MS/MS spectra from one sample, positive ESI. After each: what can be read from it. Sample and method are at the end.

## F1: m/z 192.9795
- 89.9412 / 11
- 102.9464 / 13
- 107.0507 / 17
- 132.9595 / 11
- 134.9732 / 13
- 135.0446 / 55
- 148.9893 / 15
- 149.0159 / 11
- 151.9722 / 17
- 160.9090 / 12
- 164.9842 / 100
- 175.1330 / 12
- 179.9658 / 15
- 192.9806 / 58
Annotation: Neutral losses: CO to 164.9842, CO2 to 148.9893. No confident formula. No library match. It comes off at 136 s.

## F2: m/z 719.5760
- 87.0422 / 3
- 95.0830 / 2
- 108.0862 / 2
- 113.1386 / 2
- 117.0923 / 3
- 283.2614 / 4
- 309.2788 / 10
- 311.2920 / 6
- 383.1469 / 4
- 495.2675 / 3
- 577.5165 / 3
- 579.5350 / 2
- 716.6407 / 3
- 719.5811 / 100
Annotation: No confident formula. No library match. It comes off at 498 s.

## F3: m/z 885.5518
- 283.2600 / 13
- 297.2796 / 24 [C19H37O2+]
- 311.2961 / 15 [C20H39O2+]
- 446.2104 / 18 [C31H28NO2+]
- 473.1946 / 16
- 474.2039 / 15
- 475.2121 / 17
- 547.2354 / 100 [C33H31N4O4+]
- 548.2347 / 12
- 579.2620 / 24 [C34H35N4O5+]
- 606.2491 / 28 [C35H34N4O6+•]
- 607.2550 / 84 [C35H35N4O6+]
- 608.2596 / 25
- 885.5487 / 67 [C55H73N4O6+ (precursor)]
Annotation: Best ion formula, uncertain: C55H73N4O6+. Likely class: Tetrapyrroles and derivatives. A better scan would help confirm this. It comes off at 530 s.
Chance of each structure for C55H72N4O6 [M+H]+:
- Pheophytin-b, C=Cc1c(C)c2cc3nc(c4c5[nH]c(cc6nc(cc1[nH]2)C(C=O)=C6CC)c(C)c5C(=O)C4C(=O)OC)C(CCC(=O)OCC=C(C)CCCC(C)CCCC(C)CCCC(C)C)C3C, p=0.13
- C=CC1=C(C)c2cc3[nH]c(c4c5nc(cc6[nH]c(cc1n2)c(C=O)c6CC)C(C)=C5C(=O)C4C(=O)OC)C(CCC(=O)OCC=C(C)CCCC(C)CCCC(C)CCCC(C)C)C3C, p=0.07
- CCC1=C(C)c2cc3[nH]c(cc4nc(c5c6[nH]c(cc1n2)c(C)c6C(O)=C5C(=O)OC)C(CCC(=O)OCC=C(C)CCCC(C)CCCC(C)CCCC(C)C)=C4C)c(C)c3C(C)=O, p=0.03
- something else, p=0.77

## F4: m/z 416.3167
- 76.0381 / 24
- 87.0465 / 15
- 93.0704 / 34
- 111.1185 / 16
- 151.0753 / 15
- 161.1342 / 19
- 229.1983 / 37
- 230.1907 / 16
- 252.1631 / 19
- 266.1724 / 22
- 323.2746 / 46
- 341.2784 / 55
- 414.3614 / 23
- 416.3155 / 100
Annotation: Ion formula C26H42NO3+; adduct and structure open. Much of the strong signal is not assigned to this ion. It comes off at 455 s.

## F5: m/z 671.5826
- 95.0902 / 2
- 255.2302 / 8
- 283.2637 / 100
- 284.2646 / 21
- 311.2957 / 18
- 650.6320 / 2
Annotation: Candidate ion formulas, none certain: C40H79O7+ (59% of fragment height). If right, neutral C40H78O7, [M+H]+. If C40H79O7+: fragments: 311.2957 C20H39O2+, 283.2637 C18H35O2+, 255.2302 C16H31O2+. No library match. It comes off at 498 s.

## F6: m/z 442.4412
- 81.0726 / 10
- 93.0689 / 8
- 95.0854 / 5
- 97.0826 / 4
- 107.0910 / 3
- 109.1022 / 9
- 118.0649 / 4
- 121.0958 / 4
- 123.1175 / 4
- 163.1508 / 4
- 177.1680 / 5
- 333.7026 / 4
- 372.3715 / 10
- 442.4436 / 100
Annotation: Best ion formula, uncertain: C31H56N+. It comes off at 525 s.

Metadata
Acquired on: maXis
Run type: blank
Method: RP C18 LC-MS/MS positive, maXis qTOF
Study: AMG 500 antibiotics 09222016
